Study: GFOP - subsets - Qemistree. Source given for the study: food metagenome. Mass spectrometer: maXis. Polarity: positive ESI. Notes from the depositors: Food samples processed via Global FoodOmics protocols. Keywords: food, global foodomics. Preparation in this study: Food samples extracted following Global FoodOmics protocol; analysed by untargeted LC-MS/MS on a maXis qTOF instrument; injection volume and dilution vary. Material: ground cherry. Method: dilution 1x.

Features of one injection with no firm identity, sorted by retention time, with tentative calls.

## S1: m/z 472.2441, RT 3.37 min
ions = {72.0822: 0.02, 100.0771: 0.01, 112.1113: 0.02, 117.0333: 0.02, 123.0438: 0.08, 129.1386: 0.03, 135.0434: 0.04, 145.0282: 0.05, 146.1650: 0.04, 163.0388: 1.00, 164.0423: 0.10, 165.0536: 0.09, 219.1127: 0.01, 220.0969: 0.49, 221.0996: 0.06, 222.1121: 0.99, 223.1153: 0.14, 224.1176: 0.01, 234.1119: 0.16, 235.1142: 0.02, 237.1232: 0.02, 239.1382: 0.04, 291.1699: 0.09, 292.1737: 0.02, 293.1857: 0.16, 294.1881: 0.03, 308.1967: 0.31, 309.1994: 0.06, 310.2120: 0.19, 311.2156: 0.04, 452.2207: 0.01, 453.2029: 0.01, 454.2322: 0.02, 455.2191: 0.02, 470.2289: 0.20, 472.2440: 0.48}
[M+H]+ of C25H33N3O6; best candidate, uncertain: O=C(C=Cc1ccc(O)c(O)c1)NCCCCNCCCNC(=O)CCc1ccc(O)c(O)c1.
Structure candidates for C25H33N3O6 [M+H]+, most likely first: O=C(C=Cc1ccc(O)c(O)c1)NCCCCNCCCNC(=O)CCc1ccc(O)c(O)c1 (0.67); something else (0.33)
Peak assignments: 472.2440 = C25H34N3O6+ precursor; 310.2120 = C16H28N3O3+; 308.1967 = C16H26N3O3+; 293.1857 = C16H25N2O3+; 291.1699 = C16H23N2O3+; 239.1382 = C12H19N2O3+; 234.1119 = C13H16NO3+; 222.1121 = C12H16NO3+; 220.0969 = C12H14NO3+; 165.0536 = C9H9O3+; 163.0388 = C9H7O3+; 145.0282 = C9H5O2+; 135.0434 = C8H7O2+; 123.0438 = C7H7O2+

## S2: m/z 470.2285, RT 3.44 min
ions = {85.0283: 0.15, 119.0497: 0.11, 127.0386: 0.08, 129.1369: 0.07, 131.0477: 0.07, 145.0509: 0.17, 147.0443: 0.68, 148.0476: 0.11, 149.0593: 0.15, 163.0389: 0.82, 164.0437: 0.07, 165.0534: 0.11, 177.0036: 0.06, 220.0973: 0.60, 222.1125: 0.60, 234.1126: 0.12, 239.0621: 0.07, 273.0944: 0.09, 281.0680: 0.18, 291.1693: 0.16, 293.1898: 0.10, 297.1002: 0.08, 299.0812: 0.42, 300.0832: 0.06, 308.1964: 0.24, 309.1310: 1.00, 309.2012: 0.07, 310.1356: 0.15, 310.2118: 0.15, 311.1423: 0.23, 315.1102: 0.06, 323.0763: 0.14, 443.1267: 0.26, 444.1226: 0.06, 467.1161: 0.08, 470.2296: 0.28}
[M+H]+ of C25H31N3O6, probably Di-caffeoyl-spermidine, O=C(C=Cc1ccc(O)c(O)c1)NCCCCNCCCNC(=O)C=Cc1ccc(O)c(O)c1.
Structure candidates for C25H31N3O6 [M+H]+, most likely first: Di-caffeoyl-spermidine, O=C(C=Cc1ccc(O)c(O)c1)NCCCCNCCCNC(=O)C=Cc1ccc(O)c(O)c1 (0.79); NCCCN(CCCCNC(=O)C=Cc1ccc(O)c(O)c1)C(=O)C=Cc1ccc(O)c(O)c1 (0.06); NCCCCNCCCN(C(=O)C=Cc1ccc(O)c(O)c1)C(=O)C=Cc1ccc(O)c(O)c1 (0.05); NCCCCN(CCCNC(=O)C=Cc1ccc(O)c(O)c1)C(=O)C=Cc1ccc(O)c(O)c1 (0.04); something else (0.06)
Peak assignments: 470.2296 = C25H32N3O6+ precursor; 311.1423 = C23H19O+; 309.1310 = C14H19N3O5+•; 308.1964 = C16H26N3O3+; 293.1898 = C21H25O+; 291.1693 = C16H23N2O3+; 281.0680 = C16H11NO4+•; 234.1126 = C13H16NO3+; 222.1125 = C12H16NO3+; 220.0973 = C12H14NO3+; 165.0534 = C7H7N3O2+•; 163.0389 = C9H7O3+ caffeoyl acylium; 149.0593 = C9H9O2+; 147.0443 = C9H7O2+ coumaroyl acylium; 127.0386 = C6H7O3+; 119.0497 = C8H7O+; 85.0283 = C4H5O2+

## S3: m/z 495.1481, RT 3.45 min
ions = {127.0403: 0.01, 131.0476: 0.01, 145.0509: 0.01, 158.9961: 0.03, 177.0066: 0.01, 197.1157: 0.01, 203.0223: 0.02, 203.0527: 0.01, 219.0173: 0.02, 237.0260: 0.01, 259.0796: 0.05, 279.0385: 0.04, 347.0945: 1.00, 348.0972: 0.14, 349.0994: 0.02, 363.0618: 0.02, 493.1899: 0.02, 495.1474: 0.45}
[M+Na]+ of C21H28O12; a weak lead is 1-O-Cinnamoyl-gentiobiose, O=C(C=Cc1ccccc1)OC1OC(COC2OC(CO)C(O)C(O)C2O)C(O)C(O)C1O or something close to it.
Structure candidates for C21H28O12 [M+Na]+, most likely first: 1-O-Cinnamoyl-gentiobiose, O=C(C=Cc1ccccc1)OC1OC(COC2OC(CO)C(O)C(O)C2O)C(O)C(O)C1O (0.64); something else (0.36)
Peak assignments: 495.1474 = C21H28NaO12+ precursor; 347.0945 = C12H20NaO10+; 259.0796 = C9H16NaO7+

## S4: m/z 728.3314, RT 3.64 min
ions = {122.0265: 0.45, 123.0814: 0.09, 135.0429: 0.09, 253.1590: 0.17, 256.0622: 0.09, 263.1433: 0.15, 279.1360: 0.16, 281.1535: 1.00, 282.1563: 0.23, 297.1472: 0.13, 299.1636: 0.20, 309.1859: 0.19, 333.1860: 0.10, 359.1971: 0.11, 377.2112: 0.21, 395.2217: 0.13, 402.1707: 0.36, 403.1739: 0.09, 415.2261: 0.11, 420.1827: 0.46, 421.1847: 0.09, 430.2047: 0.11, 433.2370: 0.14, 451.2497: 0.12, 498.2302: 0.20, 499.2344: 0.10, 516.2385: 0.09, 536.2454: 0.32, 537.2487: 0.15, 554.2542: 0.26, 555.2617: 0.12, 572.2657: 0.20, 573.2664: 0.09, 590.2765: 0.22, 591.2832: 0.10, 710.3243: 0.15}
Unknown.

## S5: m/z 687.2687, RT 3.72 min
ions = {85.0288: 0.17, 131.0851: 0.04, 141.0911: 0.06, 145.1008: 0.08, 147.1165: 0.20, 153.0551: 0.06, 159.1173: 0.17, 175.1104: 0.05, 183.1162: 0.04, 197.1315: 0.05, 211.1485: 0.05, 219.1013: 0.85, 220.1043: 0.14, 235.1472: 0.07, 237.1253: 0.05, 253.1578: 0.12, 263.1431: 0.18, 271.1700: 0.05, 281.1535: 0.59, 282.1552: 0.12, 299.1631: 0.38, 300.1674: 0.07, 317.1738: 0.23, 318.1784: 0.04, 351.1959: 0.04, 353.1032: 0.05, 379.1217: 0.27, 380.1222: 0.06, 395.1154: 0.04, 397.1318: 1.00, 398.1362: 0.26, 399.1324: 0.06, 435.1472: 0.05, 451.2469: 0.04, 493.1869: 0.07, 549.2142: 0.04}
Fragments with one fitting formula: 159.1173 C12H15+, 153.0551 C8H9O3+, 147.1165 C11H15+, 145.1008 C11H13+, 141.0911 C8H13O2+, 85.0288 C4H5O2+.

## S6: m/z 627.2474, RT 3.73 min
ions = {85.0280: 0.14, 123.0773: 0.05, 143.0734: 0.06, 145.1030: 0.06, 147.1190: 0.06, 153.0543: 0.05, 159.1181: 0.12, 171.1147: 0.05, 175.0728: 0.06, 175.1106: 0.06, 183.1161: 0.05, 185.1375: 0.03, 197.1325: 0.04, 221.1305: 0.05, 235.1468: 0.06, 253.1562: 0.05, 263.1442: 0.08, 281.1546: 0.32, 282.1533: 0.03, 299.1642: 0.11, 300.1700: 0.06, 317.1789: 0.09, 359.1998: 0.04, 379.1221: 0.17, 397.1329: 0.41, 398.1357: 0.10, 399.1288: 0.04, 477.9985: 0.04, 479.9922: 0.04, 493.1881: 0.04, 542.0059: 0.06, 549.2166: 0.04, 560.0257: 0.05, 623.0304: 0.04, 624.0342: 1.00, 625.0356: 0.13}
Fragments with one fitting formula: 153.0543 C8H9O3+, 85.0280 C4H5O2+.

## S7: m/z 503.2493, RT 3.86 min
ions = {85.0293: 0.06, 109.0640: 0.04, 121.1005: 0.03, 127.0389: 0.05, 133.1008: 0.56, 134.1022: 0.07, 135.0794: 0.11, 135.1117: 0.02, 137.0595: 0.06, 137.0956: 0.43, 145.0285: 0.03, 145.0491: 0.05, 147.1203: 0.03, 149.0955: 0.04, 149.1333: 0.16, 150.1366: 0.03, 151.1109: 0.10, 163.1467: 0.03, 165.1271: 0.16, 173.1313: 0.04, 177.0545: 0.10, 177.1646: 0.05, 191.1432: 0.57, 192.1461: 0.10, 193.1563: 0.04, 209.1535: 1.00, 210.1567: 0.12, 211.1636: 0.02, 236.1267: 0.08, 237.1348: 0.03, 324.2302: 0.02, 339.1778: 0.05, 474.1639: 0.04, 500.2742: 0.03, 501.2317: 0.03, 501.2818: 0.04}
[M+H]+ of C24H38O11; a weak lead is CC1=C(C=CC(C)OC2OC(COC3OCC(O)C(O)C3O)C(O)C(O)C2O)C(C)(C)CC(=O)C1 or something close to it.
Structure candidates for C24H38O11 [M+H]+, most likely first: CC1=C(C=CC(C)OC2OC(COC3OCC(O)C(O)C3O)C(O)C(O)C2O)C(C)(C)CC(=O)C1 (0.25); CC1=CC(=O)CC(C)(C)C1C=CC(C)OC1OC(COC2OC(CO)C(O)C2O)C(O)C(O)C1O (0.07); CC1=C(C=CC(C)OC2OC(CO)C(O)C(O)C2OC2OCC(O)(CO)C2O)C(C)(C)CC(=O)C1 (0.05); 3-Oxo-alpha-ionol 9-[apiosyl-(1->6)-glucoside], CC1=CC(=O)CC(C)(C)C1C=CC(C)OC1OC(COC2OCC(O)(CO)C2O)C(O)C(O)C1O (0.03); something else (0.60)
Peak assignments: 209.1535 = C13H21O2+; 191.1432 = C13H19O+; 177.1646 = C13H21+; 177.0545 = C10H9O3+; 165.1271 = C11H17O+; 151.1109 = C10H15O+; 149.1333 = C11H17+; 145.0491 = C6H9O4+; 137.0956 = C9H13O+; 137.0595 = C8H9O2+; 135.0794 = C9H11O+; 133.1008 = C10H13+; 127.0389 = C6H7O3+; 85.0293 = C4H5O2+

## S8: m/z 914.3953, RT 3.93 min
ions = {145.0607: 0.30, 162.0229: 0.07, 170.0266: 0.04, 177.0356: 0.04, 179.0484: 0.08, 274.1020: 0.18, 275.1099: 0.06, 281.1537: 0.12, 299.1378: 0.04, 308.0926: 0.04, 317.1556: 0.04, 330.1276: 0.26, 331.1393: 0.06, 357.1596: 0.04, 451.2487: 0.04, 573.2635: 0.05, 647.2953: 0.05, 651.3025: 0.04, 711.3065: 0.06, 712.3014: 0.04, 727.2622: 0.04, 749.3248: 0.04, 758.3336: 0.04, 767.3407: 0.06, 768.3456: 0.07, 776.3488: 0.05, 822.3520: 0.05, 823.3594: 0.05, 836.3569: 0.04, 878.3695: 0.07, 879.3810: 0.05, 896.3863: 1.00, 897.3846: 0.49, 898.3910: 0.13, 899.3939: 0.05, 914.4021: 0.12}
Precursor loses H2O to 896.3863. Fragments with one fitting formula: 145.0607 C5H9N2O3+.

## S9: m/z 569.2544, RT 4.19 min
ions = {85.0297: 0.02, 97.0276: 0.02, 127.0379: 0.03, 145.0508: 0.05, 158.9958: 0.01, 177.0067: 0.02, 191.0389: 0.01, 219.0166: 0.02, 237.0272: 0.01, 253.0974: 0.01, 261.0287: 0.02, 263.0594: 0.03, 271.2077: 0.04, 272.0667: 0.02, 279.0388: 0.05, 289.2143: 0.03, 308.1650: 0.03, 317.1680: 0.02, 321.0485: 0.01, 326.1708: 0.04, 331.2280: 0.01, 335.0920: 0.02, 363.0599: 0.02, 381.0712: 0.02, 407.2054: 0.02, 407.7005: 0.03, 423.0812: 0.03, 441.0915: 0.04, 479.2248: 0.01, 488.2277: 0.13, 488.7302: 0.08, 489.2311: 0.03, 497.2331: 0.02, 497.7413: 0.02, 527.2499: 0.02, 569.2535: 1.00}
Fragments with one fitting formula: 145.0508 C7H5N4+.

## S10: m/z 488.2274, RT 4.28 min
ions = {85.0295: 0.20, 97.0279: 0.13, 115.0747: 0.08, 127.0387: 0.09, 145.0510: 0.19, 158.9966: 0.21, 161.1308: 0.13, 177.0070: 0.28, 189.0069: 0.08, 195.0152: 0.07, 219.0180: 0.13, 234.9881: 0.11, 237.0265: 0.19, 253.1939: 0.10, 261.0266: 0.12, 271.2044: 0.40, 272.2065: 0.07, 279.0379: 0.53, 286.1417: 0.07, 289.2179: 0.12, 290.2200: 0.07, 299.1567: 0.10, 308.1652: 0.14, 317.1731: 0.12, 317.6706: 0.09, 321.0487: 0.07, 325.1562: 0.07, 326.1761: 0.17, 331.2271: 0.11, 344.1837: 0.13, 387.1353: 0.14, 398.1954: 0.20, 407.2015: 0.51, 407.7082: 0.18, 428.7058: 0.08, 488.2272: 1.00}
Fragments with one fitting formula: 145.0510 C7H5N4+, 127.0387 C6H7O3+.

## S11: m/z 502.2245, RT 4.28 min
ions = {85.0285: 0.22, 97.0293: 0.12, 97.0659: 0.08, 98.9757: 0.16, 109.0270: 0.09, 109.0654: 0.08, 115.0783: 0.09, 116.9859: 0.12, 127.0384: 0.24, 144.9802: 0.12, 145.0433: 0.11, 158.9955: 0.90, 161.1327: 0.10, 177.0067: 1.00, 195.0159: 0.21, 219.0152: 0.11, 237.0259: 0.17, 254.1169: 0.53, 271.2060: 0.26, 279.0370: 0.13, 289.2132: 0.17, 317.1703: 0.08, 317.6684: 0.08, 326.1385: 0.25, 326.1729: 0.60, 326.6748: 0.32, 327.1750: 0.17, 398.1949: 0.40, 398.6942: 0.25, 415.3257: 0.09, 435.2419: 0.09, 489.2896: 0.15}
Fragments with one fitting formula: 161.1327 C12H17+, 85.0285 C4H5O2+.

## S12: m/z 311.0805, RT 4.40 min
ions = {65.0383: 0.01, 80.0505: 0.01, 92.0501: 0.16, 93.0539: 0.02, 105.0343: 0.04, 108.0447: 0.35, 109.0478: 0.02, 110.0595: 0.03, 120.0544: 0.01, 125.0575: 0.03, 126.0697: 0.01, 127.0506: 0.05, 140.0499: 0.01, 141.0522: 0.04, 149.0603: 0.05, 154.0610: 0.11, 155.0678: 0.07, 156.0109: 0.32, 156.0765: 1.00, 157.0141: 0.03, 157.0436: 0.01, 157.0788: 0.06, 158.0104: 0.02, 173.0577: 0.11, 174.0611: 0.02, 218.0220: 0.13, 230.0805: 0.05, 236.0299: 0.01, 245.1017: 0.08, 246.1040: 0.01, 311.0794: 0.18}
[M+H]+ of C12H14N4O4S, probably Sulfadimethoxine, COc1cc(NS(=O)(=O)c2ccc(N)cc2)nc(OC)n1.
Structure candidates for C12H14N4O4S [M+H]+, most likely first: Sulfadimethoxine, COc1cc(NS(=O)(=O)c2ccc(N)cc2)nc(OC)n1 (0.78); sulphamoprine, COc1cc(OC)nc(NS(=O)(=O)c2ccc(N)cc2)n1 (0.09); Sulfadoxine, COc1ncnc(NS(=O)(=O)c2ccc(N)cc2)c1OC (0.05); something else (0.08)
Peak assignments: 311.0794 = C12H15N4O4S+ precursor; 218.0220 = C6H8N3O4S+; 173.0577 = C9H7N3O+•; 156.0765 = C6H10N3O2+; 156.0109 = C6H6NO2S+; 154.0610 = C6H8N3O2+; 149.0603 = C9H9O2+; 127.0506 = C5H7N2O2+; 108.0447 = C6H6NO+; 105.0343 = C7H5O+; 92.0501 = C6H6N+

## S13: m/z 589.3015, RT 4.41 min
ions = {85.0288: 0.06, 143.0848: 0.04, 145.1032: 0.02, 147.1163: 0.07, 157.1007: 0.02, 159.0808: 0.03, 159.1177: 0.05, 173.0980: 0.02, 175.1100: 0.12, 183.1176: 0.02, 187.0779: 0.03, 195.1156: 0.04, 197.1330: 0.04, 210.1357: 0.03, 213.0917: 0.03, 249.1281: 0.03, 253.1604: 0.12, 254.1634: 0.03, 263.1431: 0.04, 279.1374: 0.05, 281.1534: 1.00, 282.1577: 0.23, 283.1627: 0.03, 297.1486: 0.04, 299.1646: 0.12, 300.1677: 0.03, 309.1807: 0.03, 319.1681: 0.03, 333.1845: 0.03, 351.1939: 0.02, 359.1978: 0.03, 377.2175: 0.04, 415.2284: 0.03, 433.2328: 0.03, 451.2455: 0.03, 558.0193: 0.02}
C32H45O10+; most likely C32H44O10 as [M+H]+. No structure assigned.
Peak assignments: 377.2175 = C18H33O8+; 299.1646 = C19H23O3+; 297.1486 = C19H21O3+; 281.1534 = C19H21O2+; 279.1374 = C19H19O2+; 263.1431 = C19H19O+; 159.1177 = C12H15+; 147.1163 = C11H15+; 85.0288 = C4H5O2+

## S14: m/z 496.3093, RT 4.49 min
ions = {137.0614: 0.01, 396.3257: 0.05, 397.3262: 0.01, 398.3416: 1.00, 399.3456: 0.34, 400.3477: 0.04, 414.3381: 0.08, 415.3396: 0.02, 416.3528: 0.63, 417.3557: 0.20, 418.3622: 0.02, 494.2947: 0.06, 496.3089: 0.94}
Tentative composition C27H46NO5S+.
Structure candidates for C27H45NO5S [M+H]+, most likely first: CC(C)CCCC(C)C1CCC2C3CC(=NO)C4=CC(OS(=O)(=O)O)CCC4(C)C3CCC12C (0.10); CC1CCC2C(C)C3CCC4C(CC5C4CC(O)C4CC(OS(=O)(=O)O)CCC45C)C3CN2C1 (in silico) (0.05); something else (0.85)
Peak assignments: 496.3089 = C27H46NO5S+ precursor; 416.3528 = C27H46NO2+; 398.3416 = C27H44NO+; 396.3257 = C27H42NO+

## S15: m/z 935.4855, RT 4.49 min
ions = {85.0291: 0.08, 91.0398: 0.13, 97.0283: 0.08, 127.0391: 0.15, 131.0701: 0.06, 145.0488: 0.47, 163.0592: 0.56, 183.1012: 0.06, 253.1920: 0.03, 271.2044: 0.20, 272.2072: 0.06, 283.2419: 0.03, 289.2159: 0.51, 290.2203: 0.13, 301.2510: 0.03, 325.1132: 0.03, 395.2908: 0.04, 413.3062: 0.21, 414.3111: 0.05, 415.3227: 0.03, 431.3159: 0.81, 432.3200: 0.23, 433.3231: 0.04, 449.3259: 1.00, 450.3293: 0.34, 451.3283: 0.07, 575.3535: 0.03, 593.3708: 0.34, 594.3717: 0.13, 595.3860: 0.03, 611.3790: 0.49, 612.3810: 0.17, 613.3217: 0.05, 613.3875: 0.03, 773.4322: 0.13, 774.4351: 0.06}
C45H75O20+; most likely C45H74O20 as [M+H]+. No structure assigned.
Peak assignments: 773.4322 = C39H65O15+; 613.3217 = C31H49O12+; 611.3790 = C33H55O10+; 449.3259 = C27H45O5+; 431.3159 = C27H43O4+; 413.3062 = C27H41O3+; 289.2159 = C19H29O2+; 183.1012 = C10H15O3+; 163.0592 = C6H11O5+; 145.0488 = C6H9O4+; 131.0701 = C6H11O3+; 127.0391 = C6H7O3+; 97.0283 = C5H5O2+; 91.0398 = C3H7O3+; 85.0291 = C4H5O2+

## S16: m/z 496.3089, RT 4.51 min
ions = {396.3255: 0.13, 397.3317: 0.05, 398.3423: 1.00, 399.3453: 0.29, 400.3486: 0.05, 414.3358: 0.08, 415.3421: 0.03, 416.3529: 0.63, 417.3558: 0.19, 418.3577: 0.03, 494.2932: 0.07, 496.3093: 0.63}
Tentative composition C27H46NO5S+. Class: Steroids and steroid derivatives.
Structure candidates for C27H45NO5S [M+H]+, most likely first: CC(C)CCCC(C)C1CCC2C3CC(=NO)C4=CC(OS(=O)(=O)O)CCC4(C)C3CCC12C (0.10); CC1CCC2C(C)C3CCC4C(CC5C4CC(O)C4CC(OS(=O)(=O)O)CCC45C)C3CN2C1 (in silico) (0.05); something else (0.85)
Peak assignments: 496.3093 = C27H46NO5S+ precursor; 416.3529 = C27H46NO2+; 414.3358 = C27H44NO2+; 398.3423 = C27H44NO+; 396.3255 = C27H42NO+
